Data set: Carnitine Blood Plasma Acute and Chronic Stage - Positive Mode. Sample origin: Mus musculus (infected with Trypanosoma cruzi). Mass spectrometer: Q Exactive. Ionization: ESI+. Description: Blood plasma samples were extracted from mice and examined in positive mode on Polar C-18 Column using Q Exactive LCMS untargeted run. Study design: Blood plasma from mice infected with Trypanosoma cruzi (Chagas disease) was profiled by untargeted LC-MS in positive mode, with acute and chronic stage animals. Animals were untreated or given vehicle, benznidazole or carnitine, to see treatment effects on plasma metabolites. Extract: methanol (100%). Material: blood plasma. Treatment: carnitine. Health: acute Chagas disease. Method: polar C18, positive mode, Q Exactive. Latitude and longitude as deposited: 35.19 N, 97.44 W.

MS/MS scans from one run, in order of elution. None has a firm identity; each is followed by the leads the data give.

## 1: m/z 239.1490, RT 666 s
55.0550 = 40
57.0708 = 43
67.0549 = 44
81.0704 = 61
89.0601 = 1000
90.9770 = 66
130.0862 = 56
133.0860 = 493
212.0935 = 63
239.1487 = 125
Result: [M+H]+ of C10H22O6, probably pentaethylene glycol, OCCOCCOCCOCCOCCO. Likely class: Organooxygen compounds.
Ranked candidates for C10H22O6 [M+H]+: pentaethylene glycol, OCCOCCOCCOCCOCCO: 0.88 | something else: 0.12
Peaks: 55.0550 C4H7+ | 57.0708 C4H9+ | 67.0549 C5H7+ | 81.0704 C6H9+ | 89.0601 C4H9O2+ from *CCOCCO | 133.0860 C6H13O3+ from *CCOCCOCCO | 239.1487 C10H23O6+ precursor

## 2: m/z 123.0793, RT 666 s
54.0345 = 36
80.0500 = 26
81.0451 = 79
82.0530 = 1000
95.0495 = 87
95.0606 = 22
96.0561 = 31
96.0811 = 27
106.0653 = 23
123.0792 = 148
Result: Fragments with one fitting formula: 95.0495 C6H7O+, 81.0451 C4H5N2+.

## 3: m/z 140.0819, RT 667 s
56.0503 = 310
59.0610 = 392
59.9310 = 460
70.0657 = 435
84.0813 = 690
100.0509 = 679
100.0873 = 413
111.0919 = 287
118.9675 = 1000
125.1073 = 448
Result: Ion formula probably C6H10N3O+.
Peaks: 56.0503 C3H6N+ | 59.0610 C2H7N2+ | 70.0657 C4H8N+ | 84.0813 C5H10N+ | 100.0509 C3H6N3O+

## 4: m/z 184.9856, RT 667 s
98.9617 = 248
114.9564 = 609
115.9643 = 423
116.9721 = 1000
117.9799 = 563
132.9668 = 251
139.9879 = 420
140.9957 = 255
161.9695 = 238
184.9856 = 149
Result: Likely inorganic or metal-containing ion.

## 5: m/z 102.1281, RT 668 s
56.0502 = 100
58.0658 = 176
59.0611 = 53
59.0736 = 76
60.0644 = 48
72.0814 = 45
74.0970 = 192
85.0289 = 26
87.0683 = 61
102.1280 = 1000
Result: [M+H]+ of C6H15N; best candidate, uncertain: Triethylamine, CCN(CC)CC. Likely class: Organonitrogen compounds.
Ranked candidates for C6H15N [M+H]+: Triethylamine, CCN(CC)CC: 0.58 | N,N-dimethylbutylamine, CCCCN(C)C: 0.04 | hexylamine, CCCCCCN: 0.03 | something else: 0.35
Peaks: 58.0658 C3H8N+ | 72.0814 C4H10N+ | 74.0970 C4H12N+ | 102.1280 C6H16N+ precursor

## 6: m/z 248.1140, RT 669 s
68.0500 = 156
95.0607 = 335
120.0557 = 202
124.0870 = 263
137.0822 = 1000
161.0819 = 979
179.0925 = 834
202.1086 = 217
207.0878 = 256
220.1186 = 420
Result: Ion formula probably C11H14N5O2+.
Peaks: 68.0500 C4H6N+ | 95.0607 C5H7N2+ | 120.0557 C6H6N3+ | 124.0870 C6H10N3+ | 137.0822 C6H9N4+ | 161.0819 C8H9N4+ | 179.0925 C8H11N4O+ | 202.1086 C10H12N5+ | 207.0878 C9H11N4O2+

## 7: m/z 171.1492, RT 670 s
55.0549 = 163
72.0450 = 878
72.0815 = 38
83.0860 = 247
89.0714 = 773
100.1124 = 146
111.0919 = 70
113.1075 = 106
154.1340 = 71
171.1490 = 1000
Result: Likely formula C9H18N2O ([M+H]+, ion C9H19N2O+).
Ranked candidates for C9H18N2O [M+H]+: 3-Cyclohexyl-1,1-dimethylurea, CN(C)C(=O)NC1CCCCC1: 0.27 | something else: 0.73
Peaks: 55.0549 C4H7+ | 72.0450 C3H6NO+ | 72.0815 C4H10N+ | 83.0860 C6H11+ | 89.0714 C3H9N2O+ | 100.1124 C6H14N+ | 111.0919 C6H11N2+ | 113.1075 C6H13N2+ | 171.1490 C9H19N2O+ precursor

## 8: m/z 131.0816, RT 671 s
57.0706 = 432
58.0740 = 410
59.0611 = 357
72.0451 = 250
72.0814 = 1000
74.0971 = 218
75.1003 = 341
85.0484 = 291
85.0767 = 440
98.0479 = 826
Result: Likely formula C5H10N2O2 ([M+H]+, ion C5H11N2O2+).
Peaks: 57.0706 C4H9+ | 59.0611 C2H7N2+ | 72.0451 C3H6NO+ | 72.0814 C4H10N+ | 85.0767 C4H9N2+

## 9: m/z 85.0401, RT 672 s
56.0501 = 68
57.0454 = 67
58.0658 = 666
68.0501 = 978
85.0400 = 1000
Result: Fragments with one fitting formula: 57.0454 C2H5N2+.

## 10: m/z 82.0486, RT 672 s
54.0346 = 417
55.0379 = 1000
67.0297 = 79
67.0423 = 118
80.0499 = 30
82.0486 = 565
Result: Mass differences fit HCN to 55.0379.

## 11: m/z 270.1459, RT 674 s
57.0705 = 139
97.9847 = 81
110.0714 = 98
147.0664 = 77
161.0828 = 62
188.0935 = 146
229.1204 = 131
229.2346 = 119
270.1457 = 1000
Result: Ion formula probably C13H16N7+. A better scan would help confirm this.
Peaks: 57.0705 C4H9+ | 110.0714 C5H8N3+ | 147.0664 C7H7N4+ | 161.0828 C8H9N4+ | 188.0935 C9H10N5+ | 229.1204 C11H13N6+ | 270.1457 C13H16N7+ precursor

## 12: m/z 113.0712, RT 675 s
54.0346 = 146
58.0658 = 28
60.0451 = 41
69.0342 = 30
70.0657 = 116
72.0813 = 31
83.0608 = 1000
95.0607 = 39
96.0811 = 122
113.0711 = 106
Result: Likely formula C5H8N2O ([M+H]+, ion C5H9N2O+).
Peaks: 54.0346 C3H4N+ | 60.0451 C2H6NO+ | 70.0657 C4H8N+ | 83.0608 C4H7N2+ | 113.0711 C5H9N2O+ precursor

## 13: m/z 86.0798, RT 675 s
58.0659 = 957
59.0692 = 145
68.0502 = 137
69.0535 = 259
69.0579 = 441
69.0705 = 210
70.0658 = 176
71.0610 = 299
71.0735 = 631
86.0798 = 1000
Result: Mass differences fit NH3 to 69.0535.

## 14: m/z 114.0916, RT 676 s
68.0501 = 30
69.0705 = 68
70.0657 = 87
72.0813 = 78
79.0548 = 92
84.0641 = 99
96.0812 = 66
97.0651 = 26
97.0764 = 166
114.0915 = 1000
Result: Composition C6H12NO+; not identified further.
Peaks: 68.0501 C4H6N+ | 69.0705 C5H9+ | 70.0657 C4H8N+ | 72.0813 C4H10N+ | 79.0548 C6H7+ | 96.0812 C6H10N+ | 97.0651 C6H9O+ | 114.0915 C6H12NO+ precursor

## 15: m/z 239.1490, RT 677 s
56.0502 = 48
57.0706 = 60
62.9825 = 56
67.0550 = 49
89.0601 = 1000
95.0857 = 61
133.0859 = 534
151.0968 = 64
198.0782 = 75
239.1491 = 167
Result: [M+H]+ of C10H22O6, probably pentaethylene glycol, OCCOCCOCCOCCOCCO. Likely class: Organooxygen compounds.
Ranked candidates for C10H22O6 [M+H]+: pentaethylene glycol, OCCOCCOCCOCCOCCO: 0.87 | something else: 0.13
Peaks: 57.0706 C4H9+ | 67.0550 C5H7+ | 89.0601 C4H9O2+ from *CCOCCO | 95.0857 C7H11+ | 133.0859 C6H13O3+ from *CCOCCOCCO | 151.0968 C6H15O4+ from *OCCOCCOCCO | 239.1491 C10H23O6+ precursor
